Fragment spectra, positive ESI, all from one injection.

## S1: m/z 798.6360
57.033 : 0.03 "C3H5O+"
57.069 : 0.04 "C4H9+"
71.086 : 0.03 "C5H11+"
104.105 : 0.03
184.073 : 0.40 "C5H15NO4P+"
185.071 : 0.03
195.001 : 0.05
327.172 : 0.02
466.388 : 0.02 "C28H52NO4+"
467.369 : 0.02
493.385 : 0.04
506.931 : 0.03
517.373 : 0.02
544.310 : 0.02
615.559 : 0.03
627.513 : 0.03 "C37H72O5P+ (loss of C9H17NO2)"
739.561 : 0.19 "C43H80O7P+ (loss of C3H9N)"
740.563 : 0.02
798.636 : 1.00 "C46H89NO7P+ precursor"
Annotation: C46H89NO7P+; most likely C46H88NO7P as [M+H]+. No structure assigned.

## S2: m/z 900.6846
184.073 : 1.00 "C5H15NO4P+"
900.684 : 0.98 "C54H95NO7P+ precursor"
Annotation: Probably PC O-46:8, C54H94NO7P, as [M+H]+.

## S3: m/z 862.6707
86.098 : 0.09
184.072 : 0.73 "C5H15NO4P+"
264.021 : 0.03
338.277 : 0.04
566.420 : 0.04 "C29H61NO7P+"
602.521 : 0.05 "C35H73NO4P+"
603.532 : 0.36 "C39H71O4+"
803.601 : 0.03
824.664 : 0.05
862.665 : 1.00 "C51H93NO7P+ precursor"
Annotation: C51H93NO7P+; most likely C51H92NO7P as [M+H]+. No structure assigned. A better scan would help confirm this.

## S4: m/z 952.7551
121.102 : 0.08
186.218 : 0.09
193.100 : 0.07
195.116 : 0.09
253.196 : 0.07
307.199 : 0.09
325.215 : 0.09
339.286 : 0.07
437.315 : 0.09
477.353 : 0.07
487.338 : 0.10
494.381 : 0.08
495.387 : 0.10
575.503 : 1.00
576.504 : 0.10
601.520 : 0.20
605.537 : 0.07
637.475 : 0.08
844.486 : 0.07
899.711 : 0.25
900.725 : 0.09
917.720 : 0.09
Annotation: By mass alone: 121.102 C9H13+.

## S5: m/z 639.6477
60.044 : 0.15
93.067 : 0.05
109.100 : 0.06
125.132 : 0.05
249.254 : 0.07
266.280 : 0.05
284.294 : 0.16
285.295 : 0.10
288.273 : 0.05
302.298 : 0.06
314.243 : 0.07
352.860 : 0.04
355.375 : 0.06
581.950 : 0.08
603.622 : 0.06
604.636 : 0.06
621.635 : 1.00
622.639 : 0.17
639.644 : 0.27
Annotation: Neutral losses: H2O to 621.635. By mass alone: 125.132 C9H17+, 60.044 C2H6NO+.

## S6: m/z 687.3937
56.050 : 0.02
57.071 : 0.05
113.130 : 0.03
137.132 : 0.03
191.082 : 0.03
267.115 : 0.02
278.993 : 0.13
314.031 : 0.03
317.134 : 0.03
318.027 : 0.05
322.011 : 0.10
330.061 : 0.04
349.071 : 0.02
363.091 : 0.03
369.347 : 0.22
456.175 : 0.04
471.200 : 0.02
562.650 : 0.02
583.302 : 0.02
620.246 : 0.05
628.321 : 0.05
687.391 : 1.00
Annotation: Neutral losses: C3H9N to 628.321. By mass alone: 137.132 C10H17+, 57.071 C4H9+, 56.050 C3H6N+.

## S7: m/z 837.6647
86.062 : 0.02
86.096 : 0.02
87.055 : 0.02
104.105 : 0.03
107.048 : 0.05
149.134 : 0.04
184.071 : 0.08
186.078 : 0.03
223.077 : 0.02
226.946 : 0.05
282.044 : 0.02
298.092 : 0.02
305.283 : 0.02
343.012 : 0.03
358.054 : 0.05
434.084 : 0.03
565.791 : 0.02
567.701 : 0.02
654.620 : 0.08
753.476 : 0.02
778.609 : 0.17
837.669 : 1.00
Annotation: By mass alone: 87.055 C3H7N2O+, 86.096 C5H12N+.

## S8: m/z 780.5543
118.121 : 1.00 "C6H16NO+"
118.150 : 0.11
601.523 : 0.20
642.476 : 0.05
721.475 : 0.18 "C41H70O8P+ (loss of C3H9N)"
780.565 : 0.54
Annotation: Probably PC 36:5, C44H79NO8P, as [M]+.

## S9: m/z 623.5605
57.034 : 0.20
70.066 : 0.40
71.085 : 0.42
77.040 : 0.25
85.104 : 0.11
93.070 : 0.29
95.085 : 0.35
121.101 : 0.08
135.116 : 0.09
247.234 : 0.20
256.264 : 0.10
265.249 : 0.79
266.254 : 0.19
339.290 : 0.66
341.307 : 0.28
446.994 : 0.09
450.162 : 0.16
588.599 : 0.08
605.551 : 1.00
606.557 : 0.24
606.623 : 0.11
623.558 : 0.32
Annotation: Neutral losses: H2O to 605.551. By mass alone: 121.101 C9H13+, 95.085 C7H11+, 93.070 C7H9+, 71.085 C5H11+, 70.066 C4H8N+, 57.034 C3H5O+.

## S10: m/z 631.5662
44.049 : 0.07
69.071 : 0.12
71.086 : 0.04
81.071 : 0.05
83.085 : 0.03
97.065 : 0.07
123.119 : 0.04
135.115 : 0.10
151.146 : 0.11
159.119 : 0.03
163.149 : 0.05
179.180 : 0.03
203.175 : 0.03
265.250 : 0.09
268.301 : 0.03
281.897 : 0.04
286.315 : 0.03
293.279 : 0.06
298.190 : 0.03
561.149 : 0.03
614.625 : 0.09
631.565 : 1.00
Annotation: Ion formula probably C41H75O4+.

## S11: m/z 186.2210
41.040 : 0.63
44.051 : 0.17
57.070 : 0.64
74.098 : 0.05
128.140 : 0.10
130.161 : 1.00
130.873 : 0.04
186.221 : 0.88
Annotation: By mass alone: 57.070 C4H9+.

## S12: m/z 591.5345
81.070 : 0.24 "C6H9+"
95.088 : 0.03
183.174 : 0.09 "C12H23O+"
219.208 : 0.18
256.315 : 0.06
591.535 : 1.00 "C38H71O4+ precursor"
Annotation: Ion formula probably C38H71O4+. A better scan would help confirm this.

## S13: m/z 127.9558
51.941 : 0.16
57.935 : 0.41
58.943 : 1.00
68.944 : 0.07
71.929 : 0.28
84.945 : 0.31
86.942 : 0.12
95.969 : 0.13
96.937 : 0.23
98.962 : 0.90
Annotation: Likely inorganic or metal-containing ion.

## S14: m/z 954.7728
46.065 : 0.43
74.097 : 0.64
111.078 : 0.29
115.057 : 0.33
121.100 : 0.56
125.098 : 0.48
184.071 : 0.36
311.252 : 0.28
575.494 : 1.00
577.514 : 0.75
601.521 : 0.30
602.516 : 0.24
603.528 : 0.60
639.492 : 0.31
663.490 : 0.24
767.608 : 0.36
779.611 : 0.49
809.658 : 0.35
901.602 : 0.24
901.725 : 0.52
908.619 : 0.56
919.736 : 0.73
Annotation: Neutral losses: H2O + NH3 to 919.736. By mass alone: 74.097 C4H12N+, 46.065 C2H8N+.

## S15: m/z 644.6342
73.064 : 0.09 "C4H9O+"
94.064 : 0.07 "C6H8N+"
151.146 : 0.11
209.184 : 0.09
245.222 : 0.06
250.245 : 0.13
262.251 : 1.00 "C18H32N+"
263.251 : 0.11
280.262 : 0.49 "C18H34NO+"
364.308 : 0.06
382.395 : 0.05
398.330 : 0.06
614.625 : 0.13 "C42H80NO+ (loss of CH2O)"
626.625 : 0.25 "C43H80NO+ (loss of H2O)"
627.220 : 0.05
627.624 : 0.05
644.631 : 0.73 "C43H82NO2+ precursor"
Annotation: Probably Cer 43:2;O2, C43H83NO3, as [M+H-H2O]+.

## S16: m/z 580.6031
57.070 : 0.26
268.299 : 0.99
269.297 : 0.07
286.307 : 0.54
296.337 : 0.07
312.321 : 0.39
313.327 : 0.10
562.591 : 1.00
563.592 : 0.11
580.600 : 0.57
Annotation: Neutral losses: H2O to 562.591. By mass alone: 57.070 C4H9+.

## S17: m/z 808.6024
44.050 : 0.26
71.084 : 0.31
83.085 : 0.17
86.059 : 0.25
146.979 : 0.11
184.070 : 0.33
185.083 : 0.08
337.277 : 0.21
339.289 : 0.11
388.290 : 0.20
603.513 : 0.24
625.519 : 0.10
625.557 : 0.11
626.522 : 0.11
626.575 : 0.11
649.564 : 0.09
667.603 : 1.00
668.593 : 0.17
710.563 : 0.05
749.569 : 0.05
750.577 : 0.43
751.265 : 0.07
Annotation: By mass alone: 86.059 C4H8NO+, 83.085 C6H11+, 44.050 C2H6N+.

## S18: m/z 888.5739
67.055 : 0.05 "C5H7+"
119.085 : 0.08 "C9H11+"
177.164 : 0.05 "C13H21+"
184.070 : 0.09
266.192 : 0.07 "C19H24N+"
269.221 : 0.08
303.227 : 0.09
305.242 : 0.06
341.298 : 0.07
342.311 : 0.10
344.259 : 0.04 "C22H34NO2+"
396.316 : 0.05
627.536 : 0.32
628.535 : 1.00
629.542 : 0.09
680.357 : 0.05 "C35H55NO10P+"
779.576 : 0.07
Annotation: A weak lead: PS 44:8, C50H82NO10P, [M+H]+.

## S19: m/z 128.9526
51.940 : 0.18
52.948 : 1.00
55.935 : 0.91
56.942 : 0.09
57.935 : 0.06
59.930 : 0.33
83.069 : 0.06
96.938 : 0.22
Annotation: Likely inorganic or metal-containing ion.

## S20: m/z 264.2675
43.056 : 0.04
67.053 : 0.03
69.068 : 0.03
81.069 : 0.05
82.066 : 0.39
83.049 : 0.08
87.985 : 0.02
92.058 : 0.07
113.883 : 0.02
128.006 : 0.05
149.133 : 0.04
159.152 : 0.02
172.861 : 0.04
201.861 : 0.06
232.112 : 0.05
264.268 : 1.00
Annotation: By mass alone: 149.133 C11H17+, 82.066 C5H8N+. Formula candidates: C18H34N+, score 0.25.

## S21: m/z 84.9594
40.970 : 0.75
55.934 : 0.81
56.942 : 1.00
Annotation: Likely inorganic or metal-containing ion.

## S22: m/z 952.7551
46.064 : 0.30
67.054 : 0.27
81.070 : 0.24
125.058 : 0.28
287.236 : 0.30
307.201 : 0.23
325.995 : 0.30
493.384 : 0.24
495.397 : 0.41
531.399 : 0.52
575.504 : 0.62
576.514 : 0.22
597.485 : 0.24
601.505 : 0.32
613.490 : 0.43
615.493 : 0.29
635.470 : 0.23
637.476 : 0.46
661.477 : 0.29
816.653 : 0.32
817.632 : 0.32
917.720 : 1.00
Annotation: Neutral losses: H2O + NH3 to 917.720. By mass alone: 81.070 C6H9+, 67.054 C5H7+, 46.064 C2H8N+.

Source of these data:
Species: Homo sapiens
Mass spectrometer: 6545 Q-TOF LC/MS
Study: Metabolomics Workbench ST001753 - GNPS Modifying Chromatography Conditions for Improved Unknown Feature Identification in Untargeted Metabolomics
Keywords: GNPS
